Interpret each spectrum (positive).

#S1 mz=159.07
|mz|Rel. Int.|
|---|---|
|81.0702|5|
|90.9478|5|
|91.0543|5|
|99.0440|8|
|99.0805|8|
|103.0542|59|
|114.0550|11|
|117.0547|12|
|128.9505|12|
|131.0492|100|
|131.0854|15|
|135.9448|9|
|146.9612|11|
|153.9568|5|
Reads as inorganic or metal-containing ion. A better scan would help confirm this. RT 319 s.

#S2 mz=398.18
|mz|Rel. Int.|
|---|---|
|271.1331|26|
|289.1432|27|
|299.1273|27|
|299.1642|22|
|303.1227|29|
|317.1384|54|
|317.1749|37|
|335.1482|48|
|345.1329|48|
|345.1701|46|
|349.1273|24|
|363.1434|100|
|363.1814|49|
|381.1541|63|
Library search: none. No confident formula. RT 339 s.

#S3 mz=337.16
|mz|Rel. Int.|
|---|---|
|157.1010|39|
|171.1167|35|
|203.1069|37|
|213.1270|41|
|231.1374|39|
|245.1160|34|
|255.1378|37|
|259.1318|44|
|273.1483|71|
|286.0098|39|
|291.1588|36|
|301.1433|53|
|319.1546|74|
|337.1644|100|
Likely calcium adduct ion: CaC13H31NO4S+. RT 338 s.

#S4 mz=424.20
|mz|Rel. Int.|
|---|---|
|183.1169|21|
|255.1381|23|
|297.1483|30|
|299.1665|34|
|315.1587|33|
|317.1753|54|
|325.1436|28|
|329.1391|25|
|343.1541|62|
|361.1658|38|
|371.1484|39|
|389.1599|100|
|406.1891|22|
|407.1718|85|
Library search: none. No confident formula. RT 332 s.

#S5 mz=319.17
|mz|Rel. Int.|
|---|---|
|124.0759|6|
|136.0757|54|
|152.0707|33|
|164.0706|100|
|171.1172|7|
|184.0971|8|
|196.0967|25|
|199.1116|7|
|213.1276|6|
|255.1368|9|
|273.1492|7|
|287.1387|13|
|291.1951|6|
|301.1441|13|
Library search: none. No confident formula. Small ions: 171.1172 C13H15+, 124.0759 C7H10NO+. RT 333 s.

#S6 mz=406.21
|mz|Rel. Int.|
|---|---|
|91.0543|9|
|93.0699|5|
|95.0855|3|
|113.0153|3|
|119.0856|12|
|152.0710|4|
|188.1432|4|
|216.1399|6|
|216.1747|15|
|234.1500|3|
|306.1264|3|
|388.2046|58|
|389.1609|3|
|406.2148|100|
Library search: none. No confident formula. Small ions: 152.0710 C8H10NO2+, 119.0856 C9H11+, 93.0699 C7H9+, 91.0543 C7H7+. Commonly read as 91.0543 (benzyl or tropylium), though other structures fit. RT 332 s.

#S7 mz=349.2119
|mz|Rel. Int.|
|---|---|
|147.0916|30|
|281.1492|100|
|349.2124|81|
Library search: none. No confident formula. Small ions: 147.0916 C9H11N2+. RT 317 s.

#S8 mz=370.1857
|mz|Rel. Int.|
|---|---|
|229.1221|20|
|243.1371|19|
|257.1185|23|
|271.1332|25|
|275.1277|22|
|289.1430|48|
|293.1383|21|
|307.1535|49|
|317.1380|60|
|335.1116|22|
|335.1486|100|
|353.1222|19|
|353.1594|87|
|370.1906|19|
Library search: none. No confident formula. RT 340 s.

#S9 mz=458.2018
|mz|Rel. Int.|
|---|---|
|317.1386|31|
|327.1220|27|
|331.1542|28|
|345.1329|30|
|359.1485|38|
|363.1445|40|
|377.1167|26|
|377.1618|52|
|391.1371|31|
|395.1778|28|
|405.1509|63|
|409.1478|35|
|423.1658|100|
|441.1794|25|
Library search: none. No confident formula. RT 324 s.

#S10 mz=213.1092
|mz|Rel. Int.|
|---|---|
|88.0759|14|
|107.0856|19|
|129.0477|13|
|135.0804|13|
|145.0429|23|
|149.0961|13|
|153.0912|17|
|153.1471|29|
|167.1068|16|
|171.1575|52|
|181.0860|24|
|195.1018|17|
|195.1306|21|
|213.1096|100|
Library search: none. No confident formula. RT 329 s.

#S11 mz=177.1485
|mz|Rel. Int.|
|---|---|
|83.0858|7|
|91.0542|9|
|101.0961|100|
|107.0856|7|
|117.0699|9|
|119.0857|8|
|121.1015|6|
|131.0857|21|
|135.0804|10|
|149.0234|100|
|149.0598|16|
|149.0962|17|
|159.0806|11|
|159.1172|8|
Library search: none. No confident formula. Small ions: 101.0961 C6H13O+. RT 334 s.

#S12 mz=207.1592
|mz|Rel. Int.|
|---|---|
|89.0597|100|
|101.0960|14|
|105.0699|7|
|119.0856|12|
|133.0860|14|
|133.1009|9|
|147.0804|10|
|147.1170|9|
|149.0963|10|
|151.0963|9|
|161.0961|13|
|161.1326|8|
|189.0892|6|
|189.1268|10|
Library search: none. No confident formula. Small ions: 133.0860 C6H13O3+, 101.0960 C6H13O+, 89.0597 C4H9O2+. Commonly read as 89.0597 (polyethylene glycol unit), though other structures fit. RT 319 s.

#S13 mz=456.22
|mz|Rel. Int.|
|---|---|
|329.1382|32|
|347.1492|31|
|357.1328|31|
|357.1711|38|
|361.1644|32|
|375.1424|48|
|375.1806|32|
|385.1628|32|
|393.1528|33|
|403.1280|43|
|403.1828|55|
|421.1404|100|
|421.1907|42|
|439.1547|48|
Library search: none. No confident formula. RT 327 s.

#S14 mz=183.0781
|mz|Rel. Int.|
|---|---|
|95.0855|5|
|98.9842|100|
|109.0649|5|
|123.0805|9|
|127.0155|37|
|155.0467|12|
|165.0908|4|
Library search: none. No confident formula. Small ions: 95.0855 C7H11+. RT 322 s.

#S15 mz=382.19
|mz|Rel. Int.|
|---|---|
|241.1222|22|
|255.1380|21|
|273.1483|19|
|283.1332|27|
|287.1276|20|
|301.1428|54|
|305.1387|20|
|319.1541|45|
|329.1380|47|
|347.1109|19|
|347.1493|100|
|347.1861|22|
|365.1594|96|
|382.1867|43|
Reads as metal adduct ion. RT 336 s.

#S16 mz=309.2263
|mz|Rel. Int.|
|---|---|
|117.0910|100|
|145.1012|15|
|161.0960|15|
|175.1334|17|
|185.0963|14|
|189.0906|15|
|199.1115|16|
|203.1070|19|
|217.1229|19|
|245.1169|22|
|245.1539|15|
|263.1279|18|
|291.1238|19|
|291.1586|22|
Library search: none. No confident formula. Small ions: 117.0910 C6H13O2+. RT 328 s.

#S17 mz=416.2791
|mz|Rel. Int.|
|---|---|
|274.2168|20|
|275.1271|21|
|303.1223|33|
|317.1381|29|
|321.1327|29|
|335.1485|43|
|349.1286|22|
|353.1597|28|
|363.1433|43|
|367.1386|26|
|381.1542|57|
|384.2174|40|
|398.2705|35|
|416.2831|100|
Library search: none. No confident formula. RT 329 s.

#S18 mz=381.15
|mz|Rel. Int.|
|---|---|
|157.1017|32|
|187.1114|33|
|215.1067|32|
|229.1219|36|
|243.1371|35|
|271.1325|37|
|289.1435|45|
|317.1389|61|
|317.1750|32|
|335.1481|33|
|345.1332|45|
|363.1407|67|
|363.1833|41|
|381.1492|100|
Likely calcium adduct ion: CaC14H31NO6S+. RT 334 s.

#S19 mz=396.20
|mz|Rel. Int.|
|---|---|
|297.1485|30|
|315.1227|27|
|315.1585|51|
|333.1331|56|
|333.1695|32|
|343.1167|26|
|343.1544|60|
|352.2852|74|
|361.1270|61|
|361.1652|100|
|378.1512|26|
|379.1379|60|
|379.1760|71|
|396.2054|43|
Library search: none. No confident formula. RT 328 s.

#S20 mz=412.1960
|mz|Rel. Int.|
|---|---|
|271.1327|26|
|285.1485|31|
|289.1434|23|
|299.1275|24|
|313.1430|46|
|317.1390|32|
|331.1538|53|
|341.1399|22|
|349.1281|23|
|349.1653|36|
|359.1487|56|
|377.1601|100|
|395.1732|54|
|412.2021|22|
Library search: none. No confident formula. RT 324 s.

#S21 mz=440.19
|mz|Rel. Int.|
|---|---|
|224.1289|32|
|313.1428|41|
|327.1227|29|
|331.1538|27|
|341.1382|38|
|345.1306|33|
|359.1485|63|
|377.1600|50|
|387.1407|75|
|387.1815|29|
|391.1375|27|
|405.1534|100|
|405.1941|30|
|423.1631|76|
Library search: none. No confident formula. RT 317 s.

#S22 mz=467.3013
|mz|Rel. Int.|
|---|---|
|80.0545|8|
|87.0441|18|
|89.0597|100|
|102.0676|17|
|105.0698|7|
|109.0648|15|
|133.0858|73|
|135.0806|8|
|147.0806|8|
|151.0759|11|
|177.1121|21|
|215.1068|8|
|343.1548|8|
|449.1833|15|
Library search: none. No confident formula. Small ions: 151.0759 C9H11O2+, 135.0806 C9H11O+, 133.0858 C6H13O3+, 109.0648 C7H9O+, 105.0698 C8H9+, 89.0597 C4H9O2+, 87.0441 C4H7O2+. Commonly read as 133.0858 (polyethylene glycol unit), 89.0597 (polyethylene glycol unit), though other structures fit. RT 324 s.

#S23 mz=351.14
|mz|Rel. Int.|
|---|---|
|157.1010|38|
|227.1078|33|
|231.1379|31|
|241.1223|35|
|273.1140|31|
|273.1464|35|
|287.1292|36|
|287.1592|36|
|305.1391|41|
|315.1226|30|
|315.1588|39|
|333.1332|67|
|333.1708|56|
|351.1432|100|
Reads as metal adduct ion. RT 338 s.

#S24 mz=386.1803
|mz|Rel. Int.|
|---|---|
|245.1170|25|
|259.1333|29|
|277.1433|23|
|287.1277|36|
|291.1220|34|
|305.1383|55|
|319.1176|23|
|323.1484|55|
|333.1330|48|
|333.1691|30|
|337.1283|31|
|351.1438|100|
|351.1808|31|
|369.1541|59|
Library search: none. No confident formula. RT 331 s.

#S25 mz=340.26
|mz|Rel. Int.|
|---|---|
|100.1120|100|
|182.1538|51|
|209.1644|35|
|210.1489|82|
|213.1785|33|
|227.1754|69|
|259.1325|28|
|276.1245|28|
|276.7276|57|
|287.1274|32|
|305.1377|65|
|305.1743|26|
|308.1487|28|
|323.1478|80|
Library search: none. No confident formula. Small ions: 100.1120 C6H14N+. RT 326 s.

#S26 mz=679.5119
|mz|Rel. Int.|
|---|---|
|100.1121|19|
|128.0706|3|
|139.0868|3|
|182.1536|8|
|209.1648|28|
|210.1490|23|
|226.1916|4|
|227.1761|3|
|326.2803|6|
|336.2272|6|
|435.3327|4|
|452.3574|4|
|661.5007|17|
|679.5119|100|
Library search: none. No confident formula. Small ions: 139.0868 C7H11N2O+, 128.0706 C6H10NO2+, 100.1121 C6H14N+. RT 325 s.

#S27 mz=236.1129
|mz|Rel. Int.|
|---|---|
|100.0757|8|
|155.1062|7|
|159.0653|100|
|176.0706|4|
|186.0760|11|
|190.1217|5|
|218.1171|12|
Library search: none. No confident formula. Small ions: 159.0653 C7H11O4+, 100.0757 C5H10NO+. RT 320 s.

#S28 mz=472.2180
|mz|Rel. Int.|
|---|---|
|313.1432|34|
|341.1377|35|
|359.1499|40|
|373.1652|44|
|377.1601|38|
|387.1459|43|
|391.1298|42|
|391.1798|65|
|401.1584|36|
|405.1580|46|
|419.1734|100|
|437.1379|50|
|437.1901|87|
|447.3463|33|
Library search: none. No confident formula. RT 325 s.

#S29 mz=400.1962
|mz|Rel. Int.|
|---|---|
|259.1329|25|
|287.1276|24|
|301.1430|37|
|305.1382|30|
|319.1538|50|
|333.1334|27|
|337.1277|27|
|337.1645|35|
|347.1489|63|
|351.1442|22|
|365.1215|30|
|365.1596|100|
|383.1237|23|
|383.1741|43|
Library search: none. No confident formula. RT 331 s.

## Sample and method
Source given for the study: environmental samples
Mass spectrometer: Q Exactive
Preparation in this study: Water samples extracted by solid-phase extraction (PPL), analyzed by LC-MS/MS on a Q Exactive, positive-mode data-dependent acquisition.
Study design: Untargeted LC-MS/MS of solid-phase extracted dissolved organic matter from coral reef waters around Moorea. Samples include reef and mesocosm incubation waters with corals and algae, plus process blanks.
Setting: coral reef, Moorea
Material: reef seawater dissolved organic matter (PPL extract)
Extract: solid-phase extraction (PPL)
Title: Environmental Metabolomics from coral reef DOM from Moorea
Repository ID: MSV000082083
